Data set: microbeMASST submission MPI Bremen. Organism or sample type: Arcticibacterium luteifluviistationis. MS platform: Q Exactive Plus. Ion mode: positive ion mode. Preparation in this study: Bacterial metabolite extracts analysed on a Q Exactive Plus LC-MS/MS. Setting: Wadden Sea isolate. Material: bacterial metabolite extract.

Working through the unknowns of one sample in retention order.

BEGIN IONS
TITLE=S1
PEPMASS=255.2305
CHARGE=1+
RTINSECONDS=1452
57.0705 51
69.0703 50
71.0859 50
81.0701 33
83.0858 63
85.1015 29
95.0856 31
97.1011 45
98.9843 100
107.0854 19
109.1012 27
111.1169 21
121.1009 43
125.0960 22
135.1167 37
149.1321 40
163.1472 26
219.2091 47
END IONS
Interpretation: Composition C16H31O2+; not identified further. Likely class: Fatty Acyls. Confidence 1.00.
Assigned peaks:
57.0705: C4H9+
69.0703: C5H9+
71.0859: C5H11+
81.0701: C6H9+
83.0858: C6H11+
85.1015: C6H13+
95.0856: C7H11+
97.1011: C7H13+
107.0854: C8H11+
109.1012: C8H13+
111.1169: C8H15+
121.1009: C9H13+
125.0960: C8H13O+
135.1167: C10H15+

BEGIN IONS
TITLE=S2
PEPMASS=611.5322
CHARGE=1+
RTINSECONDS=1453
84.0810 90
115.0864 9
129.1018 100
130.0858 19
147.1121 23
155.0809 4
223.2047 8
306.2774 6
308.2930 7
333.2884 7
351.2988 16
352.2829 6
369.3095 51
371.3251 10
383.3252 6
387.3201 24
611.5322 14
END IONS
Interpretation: Tentatively 5-amino-2-(9-undecanoyloxyicosanoylamino)pentanoic acid, CCCCCCCCCCCC(CCCCCCCC(=O)NC(CCCN)C(=O)O)OC(=O)CCCCCCCCCC or a related isomer (C36H70N2O5, [M+H]+). Likely class: Carboxylic acids and derivatives. Confidence 0.53.
Assigned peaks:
84.0810: C5H10N+
115.0864: C5H11N2O+
129.1018: C6H13N2O+
130.0858: C6H12NO2+
147.1121: C6H15N2O2+
155.0809: C7H11N2O2+
223.2047: C15H27O+
306.2774: C20H36NO+
308.2930: C20H38NO+
333.2884: C21H37N2O+
351.2988: C21H39N2O2+
352.2829: C21H38NO3+
369.3095: C21H41N2O3+
371.3251: C21H43N2O3+
383.3252: C22H43N2O3+
387.3201: C21H43N2O4+
611.5322: C36H71N2O5+ precursor

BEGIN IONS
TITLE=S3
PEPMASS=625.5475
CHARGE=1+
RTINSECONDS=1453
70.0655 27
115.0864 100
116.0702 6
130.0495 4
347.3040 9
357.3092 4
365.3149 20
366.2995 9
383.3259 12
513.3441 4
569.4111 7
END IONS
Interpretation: Likely formula C37H72N2O5 ([M+H]+, ion C37H73N2O5+). Likely class: Carboxylic acids and derivatives. Confidence 0.99.
Possible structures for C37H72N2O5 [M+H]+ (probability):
Ornithine-containing lipid, CC(C)CCCCCCCCCCCC(=O)OC(CCCCCCCCCCCC(C)C)CC(=O)NC(CCCN)C(=O)O (15%)
CCCCCCCCCCCCCCC(CC(=O)NC(CCCN)C(=O)O)OC(=O)CCCCCCCCCCCC(C)C (in silico) (6%)
CCCCCCCCCCCCCCC(=O)OC(CCCCCCCCCCCCCC)CC(=O)NC(CCCN)C(=O)O (in silico) (3%)
not listed (76%)
Assigned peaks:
70.0655: C4H8N+
115.0864: C5H11N2O+
116.0702: C5H10NO2+
130.0495: C5H8NO3+
357.3092: C20H41N2O3+
365.3149: C22H41N2O2+
366.2995: C22H40NO3+
383.3259: C22H43N2O3+

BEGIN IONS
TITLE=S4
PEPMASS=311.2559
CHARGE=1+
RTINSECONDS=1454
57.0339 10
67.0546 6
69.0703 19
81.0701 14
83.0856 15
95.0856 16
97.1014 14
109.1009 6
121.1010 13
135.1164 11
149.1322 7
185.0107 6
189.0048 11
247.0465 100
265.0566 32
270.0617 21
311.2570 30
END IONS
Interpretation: Tentative composition C19H35O3+. Some main peaks are unassigned, so the spectrum may be mixed.

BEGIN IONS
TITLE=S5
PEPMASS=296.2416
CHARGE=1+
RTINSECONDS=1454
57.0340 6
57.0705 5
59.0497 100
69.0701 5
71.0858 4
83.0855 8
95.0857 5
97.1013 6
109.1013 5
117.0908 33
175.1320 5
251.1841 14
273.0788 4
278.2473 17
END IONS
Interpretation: Tentative composition C14H34NO5+. Confidence 0.71.
Possible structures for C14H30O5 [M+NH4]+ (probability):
CCOCC(C)OCC(C)OCC(C)OCC(C)O (27%)
2-[2-[2-(2-ethoxypropoxy)propoxy]propoxy]propan-1-ol, CCOC(C)COC(C)COC(C)COC(C)CO (8%)
CCOCCCOCCCOCCCOCCCO (in silico) (3%)
not listed (62%)
Assigned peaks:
57.0340: C3H5O+
57.0705: C4H9+
59.0497: C3H7O+
69.0701: C5H9+
71.0858: C5H11+
83.0855: C6H11+
95.0857: C7H11+
97.1013: C7H13+
109.1013: C8H13+
117.0908: C6H13O2+
251.1841: C12H27O5+ loss of C2H7N

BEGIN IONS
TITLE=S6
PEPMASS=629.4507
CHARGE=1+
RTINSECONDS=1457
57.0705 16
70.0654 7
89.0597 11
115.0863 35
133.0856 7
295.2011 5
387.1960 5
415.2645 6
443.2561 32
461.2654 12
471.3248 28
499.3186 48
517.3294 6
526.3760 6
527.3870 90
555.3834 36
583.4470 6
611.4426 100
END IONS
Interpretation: Neutral losses: H2O to 611.4426. Small ions: 133.0856 C6H13O3+, 115.0863 C5H11N2O+, 89.0597 C4H9O2+, 70.0654 C4H8N+.

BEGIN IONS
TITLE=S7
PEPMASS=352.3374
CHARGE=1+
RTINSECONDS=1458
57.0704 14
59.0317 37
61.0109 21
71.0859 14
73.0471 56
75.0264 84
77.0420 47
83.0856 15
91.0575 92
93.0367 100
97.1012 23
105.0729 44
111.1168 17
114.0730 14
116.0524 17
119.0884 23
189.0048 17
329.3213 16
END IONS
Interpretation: Small ions: 111.1168 C8H15+, 97.1012 C7H13+, 83.0856 C6H11+, 71.0859 C5H11+, 57.0704 C4H9+.

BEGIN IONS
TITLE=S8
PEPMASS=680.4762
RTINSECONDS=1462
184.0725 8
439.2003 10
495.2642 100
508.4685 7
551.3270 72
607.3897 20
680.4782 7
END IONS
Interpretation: Tentatively Tris(2,4-di-tert-butylphenyl)phosphate, CC(C)(C)c1ccc(OP(=O)(Oc2ccc(C(C)(C)C)cc2C(C)(C)C)Oc2ccc(C(C)(C)C)cc2C(C)(C)C)c(C(C)(C)C)c1 (C42H63O4P, [M+NH4]+). Likely class: Organic phosphoric acids and derivatives. Confidence 0.62.
Possible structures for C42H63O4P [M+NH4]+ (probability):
Tris(2,4-di-tert-butylphenyl)phosphate, CC(C)(C)c1ccc(OP(=O)(Oc2ccc(C(C)(C)C)cc2C(C)(C)C)Oc2ccc(C(C)(C)C)cc2C(C)(C)C)c(C(C)(C)C)c1 (62%)
not listed (38%)
Assigned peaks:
184.0725: C5H15NO4P+
495.2642: C30H40O4P+
551.3270: C34H48O4P+
607.3897: C38H56O4P+ loss of C4H11N
680.4782: C42H67NO4P+ precursor
